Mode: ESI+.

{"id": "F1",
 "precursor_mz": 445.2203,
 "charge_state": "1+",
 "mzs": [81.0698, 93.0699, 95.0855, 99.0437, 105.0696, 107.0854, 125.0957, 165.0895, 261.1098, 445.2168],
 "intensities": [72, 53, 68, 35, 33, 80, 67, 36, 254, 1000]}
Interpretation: By mass alone: 107.0854 C8H11+, 95.0855 C7H11+, 81.0698 C6H9+. Ranked ion formulas (unconfirmed): C23H34NaO7+ 0.08. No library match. RT 326 s.

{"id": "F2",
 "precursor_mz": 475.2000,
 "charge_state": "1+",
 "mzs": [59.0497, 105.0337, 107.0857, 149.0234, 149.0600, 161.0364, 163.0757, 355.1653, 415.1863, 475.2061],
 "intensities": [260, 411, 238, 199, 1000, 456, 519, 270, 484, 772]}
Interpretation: By mass alone: 107.0857 C8H11+, 59.0497 C3H7O+. No confident formula. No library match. RT 326 s.

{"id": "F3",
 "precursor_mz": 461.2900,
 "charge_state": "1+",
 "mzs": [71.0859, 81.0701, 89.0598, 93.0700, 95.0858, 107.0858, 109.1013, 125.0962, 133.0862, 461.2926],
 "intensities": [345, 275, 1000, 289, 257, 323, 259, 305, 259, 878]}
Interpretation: Ion formula probably C27H41O6+. Estimated probability 0.78. RT 326 s.

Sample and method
Species: Homo sapiens
Instrument: Q Exactive
This injection: swab type: S2; method: C18 RP-UHPLC Q Exactive positive; material: feces; extract: 50% ethanol
Study: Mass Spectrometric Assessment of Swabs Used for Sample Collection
